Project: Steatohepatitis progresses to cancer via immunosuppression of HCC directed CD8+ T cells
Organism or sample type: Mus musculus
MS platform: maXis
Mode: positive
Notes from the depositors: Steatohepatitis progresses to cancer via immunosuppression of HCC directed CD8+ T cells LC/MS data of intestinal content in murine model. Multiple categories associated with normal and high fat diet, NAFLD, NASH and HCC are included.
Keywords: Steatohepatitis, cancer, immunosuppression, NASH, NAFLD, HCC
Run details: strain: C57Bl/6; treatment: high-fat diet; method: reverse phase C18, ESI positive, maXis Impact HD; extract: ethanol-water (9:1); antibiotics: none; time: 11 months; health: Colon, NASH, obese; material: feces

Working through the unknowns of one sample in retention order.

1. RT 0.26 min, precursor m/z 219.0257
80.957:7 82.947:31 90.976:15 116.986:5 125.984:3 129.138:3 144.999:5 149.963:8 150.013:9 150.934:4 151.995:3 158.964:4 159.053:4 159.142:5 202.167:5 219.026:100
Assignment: Likely inorganic or metal-containing ion. This scan alone may not settle the call.

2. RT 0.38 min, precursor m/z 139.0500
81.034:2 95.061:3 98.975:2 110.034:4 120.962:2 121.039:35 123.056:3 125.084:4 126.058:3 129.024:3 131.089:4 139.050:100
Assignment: Likely formula C6H6N2O2 ([M+H]+, ion C6H7N2O2+). This scan alone may not settle the call.
Structure candidates for C6H6N2O2 [M+H]+, most likely first: Urocanic acid, O=C(O)C=Cc1cnc[nH]1: 44% | 2-aminonicotinic acid, Nc1ncccc1C(=O)O: 5% | 4-aminonicotinic acid, Nc1ccncc1C(=O)O: 3% | something else: 48%
Assigned peaks: 81.034 C5H5O+ loss of CH2N2O | 95.061 C5H7N2+ loss of CO2 | 121.039 C6H5N2O+ loss of H2O | 139.050 C6H7N2O2+ precursor

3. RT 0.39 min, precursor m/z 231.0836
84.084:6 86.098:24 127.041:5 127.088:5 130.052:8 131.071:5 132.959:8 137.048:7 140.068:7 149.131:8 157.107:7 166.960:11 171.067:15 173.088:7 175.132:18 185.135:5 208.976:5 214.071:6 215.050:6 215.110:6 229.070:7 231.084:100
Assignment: Ion formula probably C8H16NaO6+. This ion alone may not settle the call.

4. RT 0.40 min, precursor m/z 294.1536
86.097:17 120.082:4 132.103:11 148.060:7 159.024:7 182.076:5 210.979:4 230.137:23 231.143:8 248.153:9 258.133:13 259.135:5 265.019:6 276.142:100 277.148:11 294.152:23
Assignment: Likely formula C12H23NO7 ([M+H]+, ion C12H24NO7+).
Assigned peaks: 86.097 C5H12N+ | 120.082 C8H10N+ | 132.103 C6H14NO2+ | 148.060 C5H10NO4+ | 230.137 C11H20NO4+ loss of CH2O2 + H2O | 258.133 C12H20NO5+ loss of 2 H2O | 276.142 C12H22NO6+ loss of H2O | 294.152 C12H24NO7+ precursor

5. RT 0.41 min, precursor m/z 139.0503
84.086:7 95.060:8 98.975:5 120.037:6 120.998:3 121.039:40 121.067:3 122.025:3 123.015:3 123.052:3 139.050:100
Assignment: Tentatively Urocanic acid, O=C(O)C=Cc1cnc[nH]1 (C6H6N2O2, [M+H]+).
Structure candidates for C6H6N2O2 [M+H]+, most likely first: Urocanic acid, O=C(O)C=Cc1cnc[nH]1: 53% | 2-aminonicotinic acid, Nc1ncccc1C(=O)O: 5% | 4-aminonicotinic acid, Nc1ccncc1C(=O)O: 3% | something else: 39%
Assigned peaks: 95.060 C5H7N2+ loss of CO2 | 121.039 C6H5N2O+ loss of H2O | 139.050 C6H7N2O2+ precursor

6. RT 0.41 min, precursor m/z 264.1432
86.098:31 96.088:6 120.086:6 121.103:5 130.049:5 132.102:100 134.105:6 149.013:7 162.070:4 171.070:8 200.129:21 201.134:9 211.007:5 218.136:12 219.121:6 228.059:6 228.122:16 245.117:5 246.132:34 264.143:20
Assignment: Ion formula probably C11H22NO6+. This scan alone may not settle the call.
Assigned peaks: 130.049 C5H8NO3+ | 132.102 C6H14NO2+ | 200.129 C10H18NO3+ loss of CH2O2 + H2O | 219.121 C10H19O5+ loss of CH3NO | 228.122 C11H18NO4+ loss of 2 H2O | 264.143 C11H22NO6+ precursor

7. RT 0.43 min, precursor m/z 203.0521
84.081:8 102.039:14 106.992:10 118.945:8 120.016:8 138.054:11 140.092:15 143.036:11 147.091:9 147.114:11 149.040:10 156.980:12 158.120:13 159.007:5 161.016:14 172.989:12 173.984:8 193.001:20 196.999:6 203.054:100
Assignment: No annotation.

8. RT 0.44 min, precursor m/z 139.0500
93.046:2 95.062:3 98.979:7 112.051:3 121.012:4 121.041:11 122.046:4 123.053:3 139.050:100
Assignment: Ion formula C6H7N2O2+; adduct and structure open. This scan alone may not settle the call.
